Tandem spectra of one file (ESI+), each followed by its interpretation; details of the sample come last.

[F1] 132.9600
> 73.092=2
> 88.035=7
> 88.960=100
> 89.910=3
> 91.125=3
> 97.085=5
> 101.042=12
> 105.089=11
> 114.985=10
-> Likely inorganic or metal-containing ion. This scan alone may not settle the call. Eluted at 1.4 min.

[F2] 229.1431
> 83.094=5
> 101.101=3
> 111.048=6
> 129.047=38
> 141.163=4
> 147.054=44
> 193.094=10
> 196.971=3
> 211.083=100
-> Composition C12H21O4+; not identified further. This scan alone may not settle the call. Some main peaks are unassigned, so the spectrum may be mixed. Eluted at 1.4 min.

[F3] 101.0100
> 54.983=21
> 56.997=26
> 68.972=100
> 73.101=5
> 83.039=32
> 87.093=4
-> Likely inorganic or metal-containing ion. This scan alone may not settle the call. Eluted at 1.5 min.

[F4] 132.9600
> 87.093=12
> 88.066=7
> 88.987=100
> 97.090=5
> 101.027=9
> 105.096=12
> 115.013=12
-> Likely inorganic or metal-containing ion. This scan alone may not settle the call. Eluted at 1.4 min.

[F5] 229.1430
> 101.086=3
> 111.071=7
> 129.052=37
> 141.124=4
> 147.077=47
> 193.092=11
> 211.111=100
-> Ion formula probably C12H21O4+. This scan alone may not settle the call. Some main peaks are unassigned, so the spectrum may be mixed. Eluted at 1.4 min.

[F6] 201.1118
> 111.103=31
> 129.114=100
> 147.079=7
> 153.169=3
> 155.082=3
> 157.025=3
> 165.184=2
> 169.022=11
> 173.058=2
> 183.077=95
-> Ion formula probably C10H17O4+. This scan alone may not settle the call. Some main peaks are unassigned, so the spectrum may be mixed. Eluted at 1.4 min.

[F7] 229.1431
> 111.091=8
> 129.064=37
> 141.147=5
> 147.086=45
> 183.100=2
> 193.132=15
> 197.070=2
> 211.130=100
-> Ion formula probably C12H21O4+. This scan alone may not settle the call. Eluted at 1.3 min.

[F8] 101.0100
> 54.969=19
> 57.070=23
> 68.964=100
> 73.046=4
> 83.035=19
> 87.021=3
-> Likely inorganic or metal-containing ion. This scan alone may not settle the call. Eluted at 1.5 min.

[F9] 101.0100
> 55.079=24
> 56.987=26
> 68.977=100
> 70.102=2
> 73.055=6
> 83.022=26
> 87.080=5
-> Likely inorganic or metal-containing ion. This scan alone may not settle the call. Eluted at 1.5 min.

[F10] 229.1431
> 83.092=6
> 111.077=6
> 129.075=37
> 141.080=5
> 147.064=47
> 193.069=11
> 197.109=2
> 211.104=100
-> Composition C12H21O4+; not identified further. This scan alone may not settle the call. Some main peaks are unassigned, so the spectrum may be mixed. Eluted at 1.4 min.

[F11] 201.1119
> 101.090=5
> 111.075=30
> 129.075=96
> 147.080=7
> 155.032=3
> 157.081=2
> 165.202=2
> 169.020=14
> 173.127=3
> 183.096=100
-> Ion formula probably C10H17O4+. This scan alone may not settle the call. Some main peaks are unassigned, so the spectrum may be mixed. Eluted at 1.3 min.

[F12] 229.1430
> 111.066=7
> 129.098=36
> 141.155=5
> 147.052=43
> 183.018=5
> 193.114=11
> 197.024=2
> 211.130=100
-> Composition C12H21O4+; not identified further. This scan alone may not settle the call. Eluted at 1.4 min.

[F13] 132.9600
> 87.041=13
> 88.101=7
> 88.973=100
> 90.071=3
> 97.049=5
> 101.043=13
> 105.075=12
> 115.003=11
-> Likely inorganic or metal-containing ion. This scan alone may not settle the call. Eluted at 1.4 min.

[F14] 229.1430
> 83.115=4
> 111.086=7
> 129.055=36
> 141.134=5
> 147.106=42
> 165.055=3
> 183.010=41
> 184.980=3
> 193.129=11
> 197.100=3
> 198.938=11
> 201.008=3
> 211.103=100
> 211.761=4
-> Ion formula probably C12H21O4+. This scan alone may not settle the call. Some main peaks are unassigned, so the spectrum may be mixed. Eluted at 1.5 min.

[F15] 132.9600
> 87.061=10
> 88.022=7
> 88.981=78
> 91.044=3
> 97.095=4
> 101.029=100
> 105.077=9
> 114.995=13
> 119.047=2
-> Likely inorganic or metal-containing ion. This scan alone may not settle the call. Eluted at 1.4 min.

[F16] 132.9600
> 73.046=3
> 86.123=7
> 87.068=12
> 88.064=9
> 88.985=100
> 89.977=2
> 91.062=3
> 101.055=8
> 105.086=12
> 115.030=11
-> Likely inorganic or metal-containing ion. This scan alone may not settle the call. Eluted at 1.4 min.

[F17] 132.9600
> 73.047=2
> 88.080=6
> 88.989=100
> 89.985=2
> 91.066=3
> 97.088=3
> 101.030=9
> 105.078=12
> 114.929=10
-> Likely inorganic or metal-containing ion. This scan alone may not settle the call. Eluted at 1.3 min.

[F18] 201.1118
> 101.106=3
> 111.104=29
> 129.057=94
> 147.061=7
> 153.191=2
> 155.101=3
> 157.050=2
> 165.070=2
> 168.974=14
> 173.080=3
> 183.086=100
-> Ion formula probably C10H17O4+. This scan alone may not settle the call. Some main peaks are unassigned, so the spectrum may be mixed. Eluted at 1.3 min.

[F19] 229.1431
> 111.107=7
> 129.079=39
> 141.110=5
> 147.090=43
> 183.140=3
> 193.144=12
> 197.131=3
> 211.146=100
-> Ion formula probably C12H21O4+. This scan alone may not settle the call. Some main peaks are unassigned, so the spectrum may be mixed. Eluted at 1.4 min.

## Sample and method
Sample origin: Homo sapiens
Mass spectrometer: LTQ Orbitrap Velos (Thermo Scientific)
This injection: material: maternal plasma
Title: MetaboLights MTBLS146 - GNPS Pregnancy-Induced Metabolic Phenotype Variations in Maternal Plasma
